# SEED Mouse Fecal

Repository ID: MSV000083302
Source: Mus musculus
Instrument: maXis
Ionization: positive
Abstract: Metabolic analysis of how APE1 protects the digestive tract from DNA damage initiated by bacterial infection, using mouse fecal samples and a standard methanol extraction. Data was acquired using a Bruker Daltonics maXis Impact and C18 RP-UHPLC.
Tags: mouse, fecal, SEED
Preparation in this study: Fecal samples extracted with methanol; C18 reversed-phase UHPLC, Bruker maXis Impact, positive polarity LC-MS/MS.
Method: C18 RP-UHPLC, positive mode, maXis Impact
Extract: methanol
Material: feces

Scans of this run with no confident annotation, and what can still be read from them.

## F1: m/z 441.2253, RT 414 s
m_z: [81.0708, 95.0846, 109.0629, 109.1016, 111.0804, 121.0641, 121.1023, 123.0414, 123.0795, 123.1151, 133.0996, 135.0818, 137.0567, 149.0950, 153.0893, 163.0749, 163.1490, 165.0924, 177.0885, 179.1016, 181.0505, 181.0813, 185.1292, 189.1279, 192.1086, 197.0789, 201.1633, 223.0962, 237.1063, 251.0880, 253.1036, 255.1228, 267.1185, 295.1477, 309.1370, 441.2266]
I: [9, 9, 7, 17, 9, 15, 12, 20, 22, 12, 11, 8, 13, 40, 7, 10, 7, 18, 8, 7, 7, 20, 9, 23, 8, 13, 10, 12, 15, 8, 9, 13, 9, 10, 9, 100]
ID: Best ion formula, uncertain: C24H34NaO6+.
Peaks: 95.0846 C7H11+; 109.0629 C5H10NaO+; 109.1016 C8H13+; 111.0804 C7H11O+; 121.0641 C8H9O+; 123.0414 C5H8NaO2+; 123.0795 C8H11O+; 137.0567 C6H10NaO2+; 149.0950 C10H13O+; 153.0893 C7H14NaO2+; 163.0749 C10H11O2+; 177.0885 C9H14NaO2+; 189.1279 C13H17O+; 197.0789 C8H14NaO4+; 201.1633 C15H21+; 223.0962 C12H15O4+; 251.0880 C11H16NaO5+; 253.1036 C11H18NaO5+; 255.1228 C13H19O5+; 267.1185 C12H20NaO5+; 441.2266 precursor

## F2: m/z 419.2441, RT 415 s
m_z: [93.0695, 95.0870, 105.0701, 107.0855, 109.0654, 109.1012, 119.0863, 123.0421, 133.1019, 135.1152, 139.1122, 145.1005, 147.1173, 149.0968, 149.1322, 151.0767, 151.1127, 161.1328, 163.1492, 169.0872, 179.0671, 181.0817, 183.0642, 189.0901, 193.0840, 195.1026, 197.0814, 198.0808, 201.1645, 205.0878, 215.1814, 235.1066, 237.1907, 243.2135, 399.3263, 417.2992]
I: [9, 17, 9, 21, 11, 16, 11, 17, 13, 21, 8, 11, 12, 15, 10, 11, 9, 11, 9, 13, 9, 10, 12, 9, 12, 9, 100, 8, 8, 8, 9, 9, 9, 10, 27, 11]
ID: Best ion formula, uncertain: C24H35O6+.
Peaks: 93.0695 C7H9+; 105.0701 C8H9+; 107.0855 C8H11+; 109.0654 C7H9O+; 109.1012 C8H13+; 119.0863 C9H11+; 133.1019 C10H13+; 139.1122 C9H15O+; 145.1005 C11H13+; 147.1173 C11H15+; 149.0968 C10H13O+; 149.1322 C11H17+; 161.1328 C12H17+; 183.0642 C9H11O4+; 189.0901 C12H13O2+; 197.0814 C10H13O4+; 201.1645 C15H21+

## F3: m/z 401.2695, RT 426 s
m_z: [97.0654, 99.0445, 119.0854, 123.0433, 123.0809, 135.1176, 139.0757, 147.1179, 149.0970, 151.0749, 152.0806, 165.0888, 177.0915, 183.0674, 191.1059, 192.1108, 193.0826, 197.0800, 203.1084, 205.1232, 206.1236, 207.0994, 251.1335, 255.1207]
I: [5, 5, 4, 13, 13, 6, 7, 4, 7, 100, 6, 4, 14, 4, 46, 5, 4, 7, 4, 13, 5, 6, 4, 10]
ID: Tentatively 11'-carboxy-gamma-tocotrienol, CC(=CCCC1(C)CCc2cc(O)c(C)c(C)c2O1)CCC=C(C)CCC(=O)O (C25H36O4, [M+H]+).
Peaks: 97.0654 C6H9O+; 99.0445 C5H7O2+; 119.0854 C9H11+; 123.0433 C7H7O2+; 123.0809 C8H11O+; 135.1176 C10H15+; 139.0757 C8H11O2+; 151.0749 C9H11O2+; 177.0915 C11H13O2+; 191.1059 C12H15O2+; 197.0800 C10H13O4+; 205.1232 C13H17O2+
Ranked candidates for C25H36O4 [M+H]+: 11'-carboxy-gamma-tocotrienol, CC(=CCCC1(C)CCc2cc(O)c(C)c(C)c2O1)CCC=C(C)CCC(=O)O, p=0.50; other, p=0.50

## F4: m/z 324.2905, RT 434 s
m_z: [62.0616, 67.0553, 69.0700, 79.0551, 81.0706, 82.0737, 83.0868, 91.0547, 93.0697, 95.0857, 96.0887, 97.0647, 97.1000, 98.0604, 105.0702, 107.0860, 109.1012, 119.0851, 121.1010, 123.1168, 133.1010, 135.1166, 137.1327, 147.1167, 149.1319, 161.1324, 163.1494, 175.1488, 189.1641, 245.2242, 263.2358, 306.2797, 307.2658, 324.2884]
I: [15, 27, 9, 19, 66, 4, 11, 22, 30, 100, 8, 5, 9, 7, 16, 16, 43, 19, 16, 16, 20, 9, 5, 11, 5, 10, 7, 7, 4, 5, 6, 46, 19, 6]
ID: Ion C20H38NO2+, likely [M+H]+ of C20H37NO2; structure open.
Peaks: 69.0700 C5H9+; 79.0551 C6H7+; 81.0706 C6H9+; 91.0547 C7H7+; 93.0697 C7H9+; 95.0857 C7H11+; 97.0647 C6H9O+; 98.0604 C5H8NO+; 105.0702 C8H9+; 107.0860 C8H11+; 109.1012 C8H13+; 119.0851 C9H11+; 121.1010 C9H13+; 123.1168 C9H15+; 133.1010 C10H13+; 135.1166 C10H15+; 137.1327 C10H17+; 147.1167 C11H15+; 149.1319 C11H17+; 161.1324 C12H17+; 175.1488 C13H19+; 263.2358 C18H31O+ (loss of C2H7NO); 306.2797 C20H36NO+ (loss of H2O); 324.2884 precursor

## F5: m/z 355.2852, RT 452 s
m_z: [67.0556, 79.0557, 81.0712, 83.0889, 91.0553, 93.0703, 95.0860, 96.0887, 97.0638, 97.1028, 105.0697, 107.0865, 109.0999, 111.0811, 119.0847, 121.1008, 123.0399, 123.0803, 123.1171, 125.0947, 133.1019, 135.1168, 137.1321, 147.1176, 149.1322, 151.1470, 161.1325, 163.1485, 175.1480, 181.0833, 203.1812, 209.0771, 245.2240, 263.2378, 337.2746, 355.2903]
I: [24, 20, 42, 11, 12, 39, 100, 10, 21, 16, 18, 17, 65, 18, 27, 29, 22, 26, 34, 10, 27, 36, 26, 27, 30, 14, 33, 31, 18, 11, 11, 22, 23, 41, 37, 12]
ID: Ion C21H39O4+, likely [M+H]+ of C21H38O4; structure open.
Peaks: 93.0703 C7H9+; 95.0860 C7H11+; 97.0638 C6H9O+; 105.0697 C8H9+; 111.0811 C7H11O+; 119.0847 C9H11+; 121.1008 C9H13+; 123.0803 C8H11O+; 123.1171 C9H15+; 133.1019 C10H13+; 135.1168 C10H15+; 137.1321 C10H17+; 147.1176 C11H15+; 149.1322 C11H17+; 161.1325 C12H17+; 163.1485 C12H19+; 175.1480 C13H19+; 263.2378 C18H31O+ (loss of C3H8O3); 337.2746 C21H37O3+ (loss of H2O)

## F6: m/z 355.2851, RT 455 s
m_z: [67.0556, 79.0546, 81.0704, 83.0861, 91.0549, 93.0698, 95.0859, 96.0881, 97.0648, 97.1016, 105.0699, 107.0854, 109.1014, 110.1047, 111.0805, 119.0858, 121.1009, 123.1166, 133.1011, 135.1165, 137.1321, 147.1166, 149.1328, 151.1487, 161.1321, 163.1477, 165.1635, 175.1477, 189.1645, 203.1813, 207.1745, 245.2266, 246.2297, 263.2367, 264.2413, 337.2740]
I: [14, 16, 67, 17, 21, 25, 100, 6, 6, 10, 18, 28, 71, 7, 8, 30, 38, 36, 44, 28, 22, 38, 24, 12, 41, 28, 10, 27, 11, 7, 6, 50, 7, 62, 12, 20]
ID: Ion C21H39O4+, likely [M+H]+ of C21H38O4; structure open.
Peaks: 79.0546 C6H7+; 81.0704 C6H9+; 83.0861 C6H11+; 91.0549 C7H7+; 93.0698 C7H9+; 95.0859 C7H11+; 97.0648 C6H9O+; 97.1016 C7H13+; 105.0699 C8H9+; 107.0854 C8H11+; 109.1014 C8H13+; 111.0805 C7H11O+; 119.0858 C9H11+; 121.1009 C9H13+; 123.1166 C9H15+; 133.1011 C10H13+; 135.1165 C10H15+; 137.1321 C10H17+; 147.1166 C11H15+; 149.1328 C11H17+; 151.1487 C11H19+; 161.1321 C12H17+; 163.1477 C12H19+; 165.1635 C12H21+; 175.1477 C13H19+; 189.1645 C14H21+; 207.1745 C14H23O+; 245.2266 C18H29+; 263.2367 C18H31O+ (loss of C3H8O3); 337.2740 C21H37O3+ (loss of H2O)

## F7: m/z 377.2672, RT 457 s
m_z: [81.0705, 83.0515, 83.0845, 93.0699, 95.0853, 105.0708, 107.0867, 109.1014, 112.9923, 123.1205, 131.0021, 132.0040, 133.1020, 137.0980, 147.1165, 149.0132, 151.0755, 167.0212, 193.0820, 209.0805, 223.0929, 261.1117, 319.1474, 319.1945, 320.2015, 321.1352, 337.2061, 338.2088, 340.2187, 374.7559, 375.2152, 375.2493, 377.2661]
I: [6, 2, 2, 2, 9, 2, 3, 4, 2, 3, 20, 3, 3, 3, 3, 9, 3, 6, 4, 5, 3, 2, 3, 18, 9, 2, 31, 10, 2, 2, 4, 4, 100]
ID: Ion formula C21H38NaO4+; adduct and structure open. Another ion of the same compound would help confirm this.

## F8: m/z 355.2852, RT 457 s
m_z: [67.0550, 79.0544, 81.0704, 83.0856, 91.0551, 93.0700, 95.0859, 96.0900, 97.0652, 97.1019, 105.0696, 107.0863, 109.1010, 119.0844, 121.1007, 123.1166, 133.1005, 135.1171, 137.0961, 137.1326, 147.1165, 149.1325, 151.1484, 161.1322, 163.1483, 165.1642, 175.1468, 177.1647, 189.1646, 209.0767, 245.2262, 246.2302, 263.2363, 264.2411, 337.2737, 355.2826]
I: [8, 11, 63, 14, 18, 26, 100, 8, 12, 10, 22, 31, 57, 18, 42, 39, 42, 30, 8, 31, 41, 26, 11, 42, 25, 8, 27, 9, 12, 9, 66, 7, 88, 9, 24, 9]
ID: Ion C21H39O4+, likely [M+H]+ of C21H38O4; structure open.
Peaks: 67.0550 C5H7+; 79.0544 C6H7+; 81.0704 C6H9+; 83.0856 C6H11+; 93.0700 C7H9+; 95.0859 C7H11+; 97.0652 C6H9O+; 97.1019 C7H13+; 105.0696 C8H9+; 107.0863 C8H11+; 109.1010 C8H13+; 121.1007 C9H13+; 123.1166 C9H15+; 133.1005 C10H13+; 135.1171 C10H15+; 137.0961 C9H13O+; 137.1326 C10H17+; 147.1165 C11H15+; 149.1325 C11H17+; 151.1484 C11H19+; 161.1322 C12H17+; 163.1483 C12H19+; 165.1642 C12H21+; 189.1646 C14H21+; 245.2262 C18H29+; 263.2363 C18H31O+ (loss of C3H8O3); 337.2737 C21H37O3+ (loss of H2O); 355.2826 precursor

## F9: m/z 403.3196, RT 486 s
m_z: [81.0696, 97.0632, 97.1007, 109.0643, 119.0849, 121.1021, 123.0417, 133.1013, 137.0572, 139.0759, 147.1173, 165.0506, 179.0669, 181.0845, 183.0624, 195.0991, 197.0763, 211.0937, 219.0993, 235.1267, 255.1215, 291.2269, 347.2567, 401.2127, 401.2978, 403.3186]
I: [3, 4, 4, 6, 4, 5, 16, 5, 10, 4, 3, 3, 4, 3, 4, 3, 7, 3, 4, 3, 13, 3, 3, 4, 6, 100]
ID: Precursor loses C4H8 to 347.2567. Low-mass fragments fit 147.1173 C11H15+, 139.0759 C8H11O2+, 133.1013 C10H13+, 119.0849 C9H11+, 97.1007 C7H13+, 81.0696 C6H9+.

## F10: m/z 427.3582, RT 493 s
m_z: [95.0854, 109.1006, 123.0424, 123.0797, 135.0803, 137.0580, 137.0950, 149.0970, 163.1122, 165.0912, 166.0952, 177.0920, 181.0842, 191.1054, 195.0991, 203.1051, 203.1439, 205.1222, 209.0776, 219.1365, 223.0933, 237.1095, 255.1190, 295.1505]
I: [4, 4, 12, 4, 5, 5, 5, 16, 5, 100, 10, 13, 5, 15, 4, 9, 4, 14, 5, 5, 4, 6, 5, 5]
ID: Ion C29H47O2+, likely [M+H]+ of C29H46O2; structure open. This scan alone may not settle the call.
Peaks: 95.0854 C7H11+; 109.1006 C8H13+; 123.0797 C8H11O+; 135.0803 C9H11O+; 137.0950 C9H13O+; 163.1122 C11H15O+; 165.0912 C10H13O2+; 191.1054 C12H15O2+; 203.1439 C14H19O+; 205.1222 C13H17O2+; 219.1365 C14H19O2+
Ranked candidates for C29H46O2 [M+H]+: CC(C)=CCCC(C)=CCCC(C)CCCC1(C)CCc2c(C)c(O)c(C)c(C)c2O1, p=0.10; Cc1c(C)c2c(c(C)c1O)CCC(C)(CCCC(C)CC=CC(C)C=CCC(C)C)O2, p=0.03; other, p=0.87

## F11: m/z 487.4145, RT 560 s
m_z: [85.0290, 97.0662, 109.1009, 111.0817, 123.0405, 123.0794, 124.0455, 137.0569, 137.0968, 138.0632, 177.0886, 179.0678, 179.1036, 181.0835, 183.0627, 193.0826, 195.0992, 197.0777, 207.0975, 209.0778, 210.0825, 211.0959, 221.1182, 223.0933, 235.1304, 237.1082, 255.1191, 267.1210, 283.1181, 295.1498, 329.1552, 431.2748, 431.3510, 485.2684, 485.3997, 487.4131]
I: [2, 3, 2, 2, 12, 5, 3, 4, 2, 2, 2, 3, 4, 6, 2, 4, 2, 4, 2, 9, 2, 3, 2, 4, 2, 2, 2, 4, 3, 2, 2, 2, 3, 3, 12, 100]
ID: Best ion formula, uncertain: C32H55O3+.

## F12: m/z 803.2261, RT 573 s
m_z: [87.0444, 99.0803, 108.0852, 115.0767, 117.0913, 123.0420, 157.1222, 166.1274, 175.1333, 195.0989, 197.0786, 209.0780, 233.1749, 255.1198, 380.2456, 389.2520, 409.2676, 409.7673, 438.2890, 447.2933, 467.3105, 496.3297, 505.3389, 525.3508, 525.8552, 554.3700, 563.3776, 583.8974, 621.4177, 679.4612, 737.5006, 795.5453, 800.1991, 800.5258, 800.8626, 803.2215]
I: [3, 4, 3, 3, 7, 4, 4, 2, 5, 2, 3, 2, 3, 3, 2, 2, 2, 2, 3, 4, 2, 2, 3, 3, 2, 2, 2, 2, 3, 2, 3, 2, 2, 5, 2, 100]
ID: Low-mass fragments fit 117.0913 C6H13O2+, 87.0444 C4H7O2+.

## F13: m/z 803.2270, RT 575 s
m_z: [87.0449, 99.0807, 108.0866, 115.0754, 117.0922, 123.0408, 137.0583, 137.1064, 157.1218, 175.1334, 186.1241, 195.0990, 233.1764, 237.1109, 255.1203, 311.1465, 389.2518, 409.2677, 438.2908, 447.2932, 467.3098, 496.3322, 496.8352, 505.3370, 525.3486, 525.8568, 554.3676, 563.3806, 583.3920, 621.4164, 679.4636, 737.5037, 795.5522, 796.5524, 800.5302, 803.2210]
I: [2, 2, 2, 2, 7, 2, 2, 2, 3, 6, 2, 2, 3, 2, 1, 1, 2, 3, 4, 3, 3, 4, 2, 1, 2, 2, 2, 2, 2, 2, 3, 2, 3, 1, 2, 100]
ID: Low-mass fragments fit 137.1064 C8H13N2+, 115.0754 C6H11O2+, 99.0807 C6H11O+.

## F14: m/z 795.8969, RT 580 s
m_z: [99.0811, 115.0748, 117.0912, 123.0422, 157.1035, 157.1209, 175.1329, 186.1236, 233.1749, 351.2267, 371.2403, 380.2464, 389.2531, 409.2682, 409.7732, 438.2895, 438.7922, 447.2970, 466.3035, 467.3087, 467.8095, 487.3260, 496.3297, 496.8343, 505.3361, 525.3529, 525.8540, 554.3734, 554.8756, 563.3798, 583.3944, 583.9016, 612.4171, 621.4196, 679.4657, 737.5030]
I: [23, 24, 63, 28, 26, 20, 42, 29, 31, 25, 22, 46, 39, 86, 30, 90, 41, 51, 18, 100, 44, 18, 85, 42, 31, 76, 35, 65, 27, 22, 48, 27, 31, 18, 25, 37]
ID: Low-mass fragments fit 117.0912 C6H13O2+, 99.0811 C6H11O+.

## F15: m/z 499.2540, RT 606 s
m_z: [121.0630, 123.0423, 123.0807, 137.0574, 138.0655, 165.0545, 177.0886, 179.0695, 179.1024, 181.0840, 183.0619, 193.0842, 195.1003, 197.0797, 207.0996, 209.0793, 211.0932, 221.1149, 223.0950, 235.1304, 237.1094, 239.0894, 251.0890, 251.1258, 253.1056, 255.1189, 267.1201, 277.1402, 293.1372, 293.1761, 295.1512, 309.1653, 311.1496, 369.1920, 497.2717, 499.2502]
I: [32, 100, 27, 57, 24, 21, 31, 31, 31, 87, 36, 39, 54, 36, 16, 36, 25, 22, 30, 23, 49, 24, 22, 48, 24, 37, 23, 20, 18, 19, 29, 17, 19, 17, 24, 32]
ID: Best ion formula, uncertain: C23H40NaO10+. This scan alone may not settle the call.
Peaks: 121.0630 C6H10NaO+; 123.0423 C5H8NaO2+; 123.0807 C8H11O+; 137.0574 C6H10NaO2+; 165.0545 C9H9O3+; 177.0886 C9H14NaO2+; 179.0695 C10H11O3+; 181.0840 C8H14NaO3+; 183.0619 C7H12NaO4+; 193.0842 C9H14NaO3+; 195.1003 C11H15O3+; 197.0797 C10H13O4+; 207.0996 C10H16NaO3+; 209.0793 C9H14NaO4+; 211.0932 C9H16NaO4+; 221.1149 C11H18NaO3+; 235.1304 C12H20NaO3+; 237.1094 C11H18NaO4+; 239.0894 C10H16NaO5+; 251.0890 C11H16NaO5+; 251.1258 C12H20NaO4+; 255.1189 C11H20NaO5+; 267.1201 C12H20NaO5+; 277.1402 C14H22NaO4+; 293.1372 C14H22NaO5+; 293.1761 C17H25O4+; 295.1512 C14H24NaO5+; 309.1653 C15H26NaO5+; 311.1496 C16H23O6+; 369.1920 C19H29O7+; 499.2502 precursor

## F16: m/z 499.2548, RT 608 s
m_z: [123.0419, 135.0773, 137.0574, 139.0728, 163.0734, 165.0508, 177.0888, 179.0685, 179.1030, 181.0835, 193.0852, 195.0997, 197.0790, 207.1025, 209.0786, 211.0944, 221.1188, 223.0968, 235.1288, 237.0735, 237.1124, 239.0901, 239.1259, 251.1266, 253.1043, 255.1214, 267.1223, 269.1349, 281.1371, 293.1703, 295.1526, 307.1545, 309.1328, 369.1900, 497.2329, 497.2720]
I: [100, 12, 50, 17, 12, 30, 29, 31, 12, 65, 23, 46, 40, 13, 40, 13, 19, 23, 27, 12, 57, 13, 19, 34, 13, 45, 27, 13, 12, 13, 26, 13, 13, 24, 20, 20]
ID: Best ion formula, uncertain: C23H40NaO10+. This scan alone may not settle the call.
Peaks: 123.0419 C5H8NaO2+; 135.0773 C7H12NaO+; 137.0574 C6H10NaO2+; 139.0728 C6H12NaO2+; 163.0734 C8H12NaO2+; 177.0888 C9H14NaO2+; 179.0685 C8H12NaO3+; 181.0835 C8H14NaO3+; 193.0852 C11H13O3+; 195.0997 C9H16NaO3+; 197.0790 C8H14NaO4+; 207.1025 C12H15O3+; 209.0786 C9H14NaO4+; 211.0944 C9H16NaO4+; 223.0968 C12H15O4+; 237.0735 C10H14NaO5+; 237.1124 C13H17O4+; 239.1259 C11H20NaO4+; 253.1043 C11H18NaO5+; 267.1223 C14H19O5+; 269.1349 C12H22NaO5+; 293.1703 C15H26NaO4+
